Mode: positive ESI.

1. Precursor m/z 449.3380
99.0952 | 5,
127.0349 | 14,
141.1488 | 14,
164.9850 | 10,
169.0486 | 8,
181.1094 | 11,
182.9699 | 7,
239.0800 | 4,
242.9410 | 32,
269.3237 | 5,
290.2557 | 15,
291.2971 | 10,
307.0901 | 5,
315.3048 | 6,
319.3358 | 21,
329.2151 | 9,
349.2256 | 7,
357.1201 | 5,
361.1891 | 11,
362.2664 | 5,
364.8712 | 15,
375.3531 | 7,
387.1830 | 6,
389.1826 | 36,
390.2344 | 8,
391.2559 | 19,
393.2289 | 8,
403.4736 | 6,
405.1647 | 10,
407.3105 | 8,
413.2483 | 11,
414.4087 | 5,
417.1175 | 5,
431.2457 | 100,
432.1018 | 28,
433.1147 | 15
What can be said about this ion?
Best ion formula, uncertain: C26H45N2O4+. This scan alone may not settle the call. Some main peaks are unassigned, so the spectrum may be mixed. Elutes at 11.2 min.

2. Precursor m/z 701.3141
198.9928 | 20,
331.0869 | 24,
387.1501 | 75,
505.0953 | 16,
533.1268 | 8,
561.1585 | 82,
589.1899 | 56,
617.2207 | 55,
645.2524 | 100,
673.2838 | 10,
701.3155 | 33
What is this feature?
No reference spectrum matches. Tentative formulas, best first: C35H50NaO13+ 0.18. Losses from the precursor: C2H4 to 673.2838, C4H8 to 645.2524. Elutes at 10.5 min.

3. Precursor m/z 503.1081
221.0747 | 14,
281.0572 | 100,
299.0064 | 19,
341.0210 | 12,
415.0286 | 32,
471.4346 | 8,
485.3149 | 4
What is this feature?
Likely siloxane background ion. This scan alone may not settle the call. Elutes at 11.2 min.

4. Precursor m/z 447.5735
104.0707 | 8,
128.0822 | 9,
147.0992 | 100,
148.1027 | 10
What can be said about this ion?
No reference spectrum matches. Formula: undetermined. Fragments with one fitting formula: 128.0822 C5H10N3O+, 104.0707 C4H10NO2+. Elutes at 11.7 min.

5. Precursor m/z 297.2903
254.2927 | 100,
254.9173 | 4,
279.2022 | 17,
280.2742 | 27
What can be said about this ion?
Ion formula C18H37N2O+; adduct and structure open. This scan alone may not settle the call. Some main peaks are unassigned, so the spectrum may be mixed. Elutes at 10.8 min.

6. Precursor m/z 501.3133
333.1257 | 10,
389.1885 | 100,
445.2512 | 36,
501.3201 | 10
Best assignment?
Ion C30H46O4P+, likely [M+H]+ of C30H45O4P; structure open. Elutes at 11.5 min.
Candidates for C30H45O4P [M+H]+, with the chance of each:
CC1c2cc(C(C)(C)C)cc(C(C)(C)C)c2OP(=O)(O)Oc2c1cc(C(C)(C)C)cc2C(C)(C)C: 0.22
Cc1c(C(C)(C)C)cc(C(C)(C)C)c2c1-c1c(C)c(C(C)(C)C)cc(C(C)(C)C)c1OP(=O)(O)O2: 0.06
CC(C)(C)c1cc2c(c(C(C)(C)C)c1)OP(=O)(O)Oc1c(cc(C(C)(C)C)cc1C(C)(C)C)CC2: 0.04
not listed: 0.68
Assigned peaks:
445.2512 = C26H38O4P+ (loss of C4H8)
389.1885 = C22H30O4P+
333.1257 = C18H22O4P+

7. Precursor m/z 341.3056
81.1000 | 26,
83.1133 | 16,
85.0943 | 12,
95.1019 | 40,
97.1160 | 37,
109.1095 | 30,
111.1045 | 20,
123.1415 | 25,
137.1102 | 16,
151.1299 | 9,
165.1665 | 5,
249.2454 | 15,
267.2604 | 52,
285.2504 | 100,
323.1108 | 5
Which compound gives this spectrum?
Best ion formula, uncertain: C21H41O3+. This scan alone may not settle the call. Elutes at 11.6 min.

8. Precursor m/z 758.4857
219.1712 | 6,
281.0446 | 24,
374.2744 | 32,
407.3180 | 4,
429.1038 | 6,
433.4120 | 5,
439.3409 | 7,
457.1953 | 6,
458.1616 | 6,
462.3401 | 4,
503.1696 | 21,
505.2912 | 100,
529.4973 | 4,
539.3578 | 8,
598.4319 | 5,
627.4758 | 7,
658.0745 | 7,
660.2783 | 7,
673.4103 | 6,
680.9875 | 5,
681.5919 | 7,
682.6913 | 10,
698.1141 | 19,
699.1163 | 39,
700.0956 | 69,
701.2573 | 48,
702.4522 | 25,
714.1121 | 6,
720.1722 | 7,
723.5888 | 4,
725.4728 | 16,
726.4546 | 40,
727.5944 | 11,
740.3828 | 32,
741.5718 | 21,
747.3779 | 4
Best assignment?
Best ion formula, uncertain: C44H64N5O6+. Another ion of the same compound would help confirm this. Elutes at 10.6 min.

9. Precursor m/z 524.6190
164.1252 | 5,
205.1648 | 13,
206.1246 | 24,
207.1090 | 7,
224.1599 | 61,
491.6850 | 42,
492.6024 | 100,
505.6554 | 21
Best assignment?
Likely inorganic or metal-containing ion. This scan alone may not settle the call. Elutes at 11.8 min.

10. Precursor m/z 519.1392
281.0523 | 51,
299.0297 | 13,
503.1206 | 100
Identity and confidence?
Likely siloxane background ion. This scan alone may not settle the call. Elutes at 11.1 min.

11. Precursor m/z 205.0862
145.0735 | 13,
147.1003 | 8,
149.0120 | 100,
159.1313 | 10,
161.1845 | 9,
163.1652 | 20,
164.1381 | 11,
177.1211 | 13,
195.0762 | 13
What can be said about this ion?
Best ion formula, uncertain: C12H13O3+. This scan alone may not settle the call. Some main peaks are unassigned, so the spectrum may be mixed. Elutes at 11.2 min.

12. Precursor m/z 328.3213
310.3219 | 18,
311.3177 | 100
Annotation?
Best ion formula, uncertain: C20H42NO2+. Elutes at 11.0 min.

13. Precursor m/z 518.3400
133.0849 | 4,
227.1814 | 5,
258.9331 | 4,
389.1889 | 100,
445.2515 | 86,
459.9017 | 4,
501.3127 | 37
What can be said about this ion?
Best ion formula, uncertain: C30H49NO4P+. Another ion of the same compound would help confirm this. Elutes at 11.3 min.
Assigned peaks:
501.3127 = C30H46O4P+ (loss of NH3)
445.2515 = C26H38O4P+ (loss of C4H11N)
389.1889 = C22H30O4P+

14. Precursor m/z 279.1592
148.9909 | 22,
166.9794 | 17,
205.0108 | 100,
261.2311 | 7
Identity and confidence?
Ion formula C16H23O4+; adduct and structure open. This scan alone may not settle the call. Some main peaks are unassigned, so the spectrum may be mixed. Elutes at 11.4 min.

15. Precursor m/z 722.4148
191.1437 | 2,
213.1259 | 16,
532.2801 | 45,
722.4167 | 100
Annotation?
Tentatively Antioxidant TH-1790, Cc1cc(C(C)(C)C)c(O)c(C)c1Cn1c(=O)n(Cc2c(C)cc(C(C)(C)C)c(O)c2C)c(=O)n(Cc2c(C)cc(C(C)(C)C)c(O)c2C)c1=O (C42H57N3O6, [M+Na]+). Likely class: Benzene and substituted derivatives. Elutes at 10.6 min.
Candidates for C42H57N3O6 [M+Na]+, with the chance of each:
Antioxidant TH-1790, Cc1cc(C(C)(C)C)c(O)c(C)c1Cn1c(=O)n(Cc2c(C)cc(C(C)(C)C)c(O)c2C)c(=O)n(Cc2c(C)cc(C(C)(C)C)c(O)c2C)c1=O: 0.57
CCc1cc(Cn2c(=O)n(Cc3cc(CC)c(O)c(C(C)(C)C)c3)c(=O)n(Cc3cc(CC)c(O)c(C(C)(C)C)c3)c2=O)cc(C(C)(C)C)c1O: 0.04
CC(C)c1cc(Cn2c(=O)n(Cc3cc(C(C)C)c(O)c(C(C)C)c3)c(=O)n(Cc3cc(C(C)C)c(O)c(C(C)C)c3)c2=O)cc(C(C)C)c1O: 0.04
not listed: 0.35
Assigned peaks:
722.4167 = C42H57N3NaO6+ precursor
213.1259 = C13H18NaO+
191.1437 = C13H19O+

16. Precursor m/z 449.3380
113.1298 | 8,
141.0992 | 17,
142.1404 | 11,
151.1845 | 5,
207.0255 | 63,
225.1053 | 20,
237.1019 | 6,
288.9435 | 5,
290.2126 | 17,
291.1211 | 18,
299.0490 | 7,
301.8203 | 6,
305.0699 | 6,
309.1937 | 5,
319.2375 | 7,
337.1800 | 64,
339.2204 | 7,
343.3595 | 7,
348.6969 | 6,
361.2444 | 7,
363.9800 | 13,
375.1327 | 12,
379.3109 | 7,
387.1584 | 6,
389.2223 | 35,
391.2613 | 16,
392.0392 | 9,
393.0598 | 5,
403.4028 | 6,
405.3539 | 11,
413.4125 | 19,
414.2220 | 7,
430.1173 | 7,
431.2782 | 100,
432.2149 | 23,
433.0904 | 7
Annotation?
Best ion formula, uncertain: C26H45N2O4+. Some main peaks are unassigned, so the spectrum may be mixed. Elutes at 11.6 min.

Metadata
Sample origin: Homo sapiens
Mass spectrometer: LTQ Velos ETD
Method: lipidomics LC-MS/MS positive mode
Clinical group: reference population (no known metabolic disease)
Material: cerebrospinal fluid
Title: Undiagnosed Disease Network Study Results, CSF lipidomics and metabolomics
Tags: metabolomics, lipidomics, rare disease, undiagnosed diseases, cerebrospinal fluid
